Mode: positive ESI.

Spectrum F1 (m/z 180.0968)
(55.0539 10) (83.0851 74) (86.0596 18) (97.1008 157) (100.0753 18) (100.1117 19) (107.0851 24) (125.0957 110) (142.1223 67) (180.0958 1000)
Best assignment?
By mass alone: 107.0851 C8H11+. No confident formula. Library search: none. Eluted at 351 s.

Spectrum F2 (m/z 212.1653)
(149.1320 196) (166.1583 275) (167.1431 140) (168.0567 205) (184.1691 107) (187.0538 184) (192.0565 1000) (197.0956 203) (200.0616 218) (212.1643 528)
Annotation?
Ion formula probably C12H22NO2+. Eluted at 353 s.

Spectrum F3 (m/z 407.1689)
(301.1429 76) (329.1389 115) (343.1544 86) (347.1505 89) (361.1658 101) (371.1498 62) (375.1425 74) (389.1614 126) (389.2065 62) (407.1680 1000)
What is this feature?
The ion is C21H27O8+. This scan alone may not settle the call. Eluted at 353 s.

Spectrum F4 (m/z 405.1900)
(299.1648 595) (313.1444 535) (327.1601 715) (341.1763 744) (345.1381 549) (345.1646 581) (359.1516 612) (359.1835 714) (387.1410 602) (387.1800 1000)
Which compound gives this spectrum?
Neutral losses: CH2O2 to 359.1835. No confident formula. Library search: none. Eluted at 360 s.

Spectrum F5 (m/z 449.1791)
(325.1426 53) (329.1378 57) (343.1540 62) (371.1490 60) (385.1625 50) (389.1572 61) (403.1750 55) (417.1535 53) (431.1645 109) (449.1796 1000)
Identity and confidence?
Ion C23H29O9+, likely [M+H]+ of C23H28O9; structure open. This scan alone may not settle the call. Eluted at 360 s.
Fragment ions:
  325.1426 = C20H21O4+
  329.1378 = C19H21O5+
  385.1625 = C22H25O6+
  389.1572 = C21H25O7+
  403.1750 = C22H27O7+
  417.1535 = C22H25O8+
  449.1796 = C23H29O9+ (precursor)

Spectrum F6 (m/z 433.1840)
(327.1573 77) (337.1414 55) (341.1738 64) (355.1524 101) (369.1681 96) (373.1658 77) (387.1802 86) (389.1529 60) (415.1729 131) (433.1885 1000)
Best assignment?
Neutral losses: H2O to 415.1729, CH2O2 + H2O to 369.1681. Ranked ion formulas (unconfirmed): C23H29O8+ 0.89. The first would be C23H28O8 as [M+H]+. If C23H29O8+: peaks explained: 415.1729 C23H27O7+, 369.1681 C22H25O5+, 355.1524 C21H23O5+, 341.1738 C21H25O4+, 337.1414 C21H21O4+, 327.1573 C20H23O4+. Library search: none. Eluted at 360 s.

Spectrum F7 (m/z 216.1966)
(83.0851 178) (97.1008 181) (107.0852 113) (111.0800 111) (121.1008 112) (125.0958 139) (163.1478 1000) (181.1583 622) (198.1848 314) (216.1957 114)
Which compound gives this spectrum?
Neutral losses: H2O to 198.1848, H2O + NH3 to 181.1583. By mass alone: 97.1008 C7H13+, 83.0851 C6H11+. No confident formula. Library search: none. Eluted at 361 s.

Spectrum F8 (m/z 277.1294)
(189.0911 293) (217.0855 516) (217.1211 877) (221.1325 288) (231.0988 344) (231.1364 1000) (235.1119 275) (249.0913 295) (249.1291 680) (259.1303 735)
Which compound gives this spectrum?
No confident formula. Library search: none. Eluted at 366 s.

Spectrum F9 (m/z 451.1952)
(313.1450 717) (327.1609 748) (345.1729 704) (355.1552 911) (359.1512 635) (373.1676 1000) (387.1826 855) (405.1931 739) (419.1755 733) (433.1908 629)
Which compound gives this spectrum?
The ion is C23H31O9+. This scan alone may not settle the call. Eluted at 369 s.

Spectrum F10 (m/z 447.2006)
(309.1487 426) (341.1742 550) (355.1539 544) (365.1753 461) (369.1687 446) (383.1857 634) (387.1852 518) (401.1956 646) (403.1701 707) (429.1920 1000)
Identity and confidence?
The ion is C24H31O8+. This scan alone may not settle the call. Eluted at 374 s.

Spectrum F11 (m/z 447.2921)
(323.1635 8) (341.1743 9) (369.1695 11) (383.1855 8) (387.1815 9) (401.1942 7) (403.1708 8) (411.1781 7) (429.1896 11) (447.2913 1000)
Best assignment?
The ion is C21H44NaO8+. This ion alone may not settle the call. Eluted at 375 s.

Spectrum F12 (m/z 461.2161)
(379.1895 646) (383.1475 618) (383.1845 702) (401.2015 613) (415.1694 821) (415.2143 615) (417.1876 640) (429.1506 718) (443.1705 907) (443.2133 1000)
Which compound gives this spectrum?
Ion formula probably C25H33O8+. Eluted at 378 s.

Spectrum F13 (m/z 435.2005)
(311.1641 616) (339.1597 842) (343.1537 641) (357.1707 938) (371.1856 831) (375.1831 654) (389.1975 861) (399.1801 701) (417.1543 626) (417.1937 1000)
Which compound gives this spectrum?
Ion C23H31O8+, likely [M+H]+ of C23H30O8; structure open. Eluted at 379 s.

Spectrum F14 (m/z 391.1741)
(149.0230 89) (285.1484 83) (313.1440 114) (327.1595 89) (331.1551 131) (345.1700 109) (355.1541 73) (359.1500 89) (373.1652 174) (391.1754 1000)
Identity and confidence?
The ion is C21H27O7+. This scan alone may not settle the call. Eluted at 382 s.

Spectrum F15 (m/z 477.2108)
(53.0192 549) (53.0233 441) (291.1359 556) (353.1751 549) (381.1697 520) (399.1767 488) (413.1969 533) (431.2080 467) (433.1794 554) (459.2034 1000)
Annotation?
The ion is C25H33O9+. Eluted at 383 s.

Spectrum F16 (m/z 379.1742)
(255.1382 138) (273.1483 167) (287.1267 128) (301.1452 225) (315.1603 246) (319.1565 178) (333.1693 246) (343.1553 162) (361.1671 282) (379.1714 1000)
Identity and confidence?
The ion is C20H27O7+. This scan alone may not settle the call. Eluted at 386 s.

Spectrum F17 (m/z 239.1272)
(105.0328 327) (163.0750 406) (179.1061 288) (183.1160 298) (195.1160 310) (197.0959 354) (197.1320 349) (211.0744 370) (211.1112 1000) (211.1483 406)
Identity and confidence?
The ion is C13H19O4+. This scan alone may not settle the call. Eluted at 402 s.

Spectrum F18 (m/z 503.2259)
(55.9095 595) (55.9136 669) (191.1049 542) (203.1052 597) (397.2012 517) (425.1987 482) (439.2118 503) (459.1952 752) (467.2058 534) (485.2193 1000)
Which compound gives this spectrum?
Ion formula probably C27H35O9+. Eluted at 403 s.
Fragment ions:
  191.1049 = C12H15O2+
  203.1052 = C13H15O2+
  467.2058 = C27H31O7+
Candidates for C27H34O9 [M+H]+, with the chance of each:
  COC(=O)CC1C(C)(C)C2OC34CC2C(=O)C1(C)C3(O)CCC1(C)C(c2ccoc2)OC(=O)CC14O (14%)
  other (86%)

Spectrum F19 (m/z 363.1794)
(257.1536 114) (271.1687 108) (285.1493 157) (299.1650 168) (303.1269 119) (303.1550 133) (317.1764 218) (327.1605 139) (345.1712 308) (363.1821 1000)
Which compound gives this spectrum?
No confident formula. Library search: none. Eluted at 408 s.

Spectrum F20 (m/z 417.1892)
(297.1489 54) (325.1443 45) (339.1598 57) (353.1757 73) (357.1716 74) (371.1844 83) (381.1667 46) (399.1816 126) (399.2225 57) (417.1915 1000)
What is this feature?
The ion is C23H29O7+. This scan alone may not settle the call. Eluted at 409 s.

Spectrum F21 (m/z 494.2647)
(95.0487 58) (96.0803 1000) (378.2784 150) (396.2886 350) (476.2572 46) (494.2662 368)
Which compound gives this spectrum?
By mass alone: 96.0803 C6H10N+, 95.0487 C6H7O+. No confident formula. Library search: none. Eluted at 410 s.

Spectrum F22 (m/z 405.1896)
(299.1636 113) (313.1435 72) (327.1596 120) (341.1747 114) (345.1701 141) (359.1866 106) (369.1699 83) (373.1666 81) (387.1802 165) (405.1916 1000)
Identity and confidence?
Ion C22H29O7+, likely [M+H]+ of C22H28O7; structure open. Eluted at 413 s.

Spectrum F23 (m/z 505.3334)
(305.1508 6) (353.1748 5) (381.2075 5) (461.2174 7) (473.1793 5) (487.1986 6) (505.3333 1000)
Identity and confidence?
Ion formula probably C24H50NaO9+. This ion alone may not settle the call. Eluted at 415 s.

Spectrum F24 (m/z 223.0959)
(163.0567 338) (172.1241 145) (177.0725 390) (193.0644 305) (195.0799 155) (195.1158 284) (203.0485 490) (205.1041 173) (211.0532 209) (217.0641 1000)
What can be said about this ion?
Ion formula probably C12H15O4+. This scan alone may not settle the call. Eluted at 422 s.

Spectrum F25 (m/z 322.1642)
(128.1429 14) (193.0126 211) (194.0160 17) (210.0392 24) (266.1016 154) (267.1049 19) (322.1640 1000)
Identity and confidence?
Ion C17H24NO5+, likely [M+H]+ of C17H23NO5; structure open. Eluted at 422 s.
Fragment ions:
  128.1429 = C8H18N+
  193.0126 = C9H5O5+
  210.0392 = C9H8NO5+
  266.1016 = C13H16NO5+
  322.1640 = C17H24NO5+ (precursor)
Candidates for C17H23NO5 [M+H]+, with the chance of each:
  CCCCN(CCCC)C(=O)c1cc(C(=O)O)cc(C(=O)O)c1 (in silico) (16%)
  other (84%)

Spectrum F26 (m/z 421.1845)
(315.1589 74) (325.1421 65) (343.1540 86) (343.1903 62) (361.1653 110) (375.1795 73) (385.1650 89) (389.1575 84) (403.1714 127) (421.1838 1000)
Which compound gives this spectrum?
Ion C22H29O8+, likely [M+H]+ of C22H28O8; structure open. Eluted at 426 s.
Fragment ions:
  315.1589 = C19H23O4+
  325.1421 = C20H21O4+
  343.1903 = C21H27O4+
  375.1795 = C21H27O6+
  389.1575 = C21H25O7+
  421.1838 = C22H29O8+ (precursor)

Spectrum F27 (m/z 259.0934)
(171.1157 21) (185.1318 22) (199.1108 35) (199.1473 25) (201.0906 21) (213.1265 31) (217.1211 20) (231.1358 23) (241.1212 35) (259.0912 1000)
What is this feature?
By mass alone: 171.1157 C13H15+. No confident formula. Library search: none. Eluted at 427 s.

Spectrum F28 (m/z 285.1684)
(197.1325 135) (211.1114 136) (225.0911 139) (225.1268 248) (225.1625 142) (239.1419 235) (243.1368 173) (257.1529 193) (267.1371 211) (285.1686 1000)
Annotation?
Reads as calcium adduct ion (CaC10H28N3O2Na+). Eluted at 431 s.

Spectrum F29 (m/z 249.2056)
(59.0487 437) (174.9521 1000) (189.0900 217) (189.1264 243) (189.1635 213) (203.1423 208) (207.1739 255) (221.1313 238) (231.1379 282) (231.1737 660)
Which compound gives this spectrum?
Ion formula probably C13H29O4+. This spectrum alone may not be enough to confirm it. Eluted at 433 s.

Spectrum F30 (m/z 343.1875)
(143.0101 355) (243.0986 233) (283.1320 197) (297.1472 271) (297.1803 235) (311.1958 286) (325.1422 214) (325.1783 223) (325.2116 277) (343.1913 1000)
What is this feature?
No confident formula. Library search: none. Eluted at 437 s.

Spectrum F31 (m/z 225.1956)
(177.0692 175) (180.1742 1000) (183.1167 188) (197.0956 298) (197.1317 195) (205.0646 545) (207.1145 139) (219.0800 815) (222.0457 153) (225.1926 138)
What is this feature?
The ion is C13H25N2O+. This scan alone may not settle the call. Eluted at 438 s.

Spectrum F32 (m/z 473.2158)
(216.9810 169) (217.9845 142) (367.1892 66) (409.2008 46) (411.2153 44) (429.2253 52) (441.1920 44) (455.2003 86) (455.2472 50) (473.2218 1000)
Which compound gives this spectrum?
Neutral losses: CO2 to 429.2253. No confident formula. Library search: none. Eluted at 440 s.

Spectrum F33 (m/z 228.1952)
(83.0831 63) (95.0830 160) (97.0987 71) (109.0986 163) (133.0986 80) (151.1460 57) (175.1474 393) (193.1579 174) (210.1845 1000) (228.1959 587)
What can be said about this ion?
Ion C13H26NO2+, likely [M+H]+ of C13H25NO2; structure open. This scan alone may not settle the call. Eluted at 445 s.
Fragment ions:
  175.1474 = C13H19+
  193.1579 = C13H21O+
  210.1845 = C13H24NO+
  228.1959 = C13H26NO2+ (precursor)
Candidates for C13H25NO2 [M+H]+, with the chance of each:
  13-aminotridec-8-enoic acid, NCCCCC=CCCCCCCC(=O)O (37%)
  other (63%)

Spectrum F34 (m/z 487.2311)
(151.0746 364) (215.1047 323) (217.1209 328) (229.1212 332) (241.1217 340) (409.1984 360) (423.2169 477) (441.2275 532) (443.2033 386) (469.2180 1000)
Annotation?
Ion formula probably C27H35O8+. Eluted at 446 s.
Fragment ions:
  151.0746 = C9H11O2+
  217.1209 = C14H17O2+
  229.1212 = C15H17O2+
  241.1217 = C16H17O2+
  409.1984 = C25H29O5+
  443.2033 = C25H31O7+
Candidates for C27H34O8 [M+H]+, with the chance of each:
  6-hydroxyangolensic acid methyl ester, C=C1C2CCC3(C)C(c4ccoc4)OC(=O)CC13OC1CC(=O)C(C)(C)C(C(O)C(=O)OC)C12C (6%)
  Xyloccensin K, COC(=O)CC1C(C)(C)C2OC34CC2C(=O)C1(C)C3CCC1(C)C(c2ccoc2)OC(=O)CC14O (6%)
  other (88%)

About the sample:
Source given for the study: environmental samples
Instrument: Q Exactive
Setting: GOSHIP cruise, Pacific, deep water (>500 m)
Material: deep seawater dissolved organic matter
Project: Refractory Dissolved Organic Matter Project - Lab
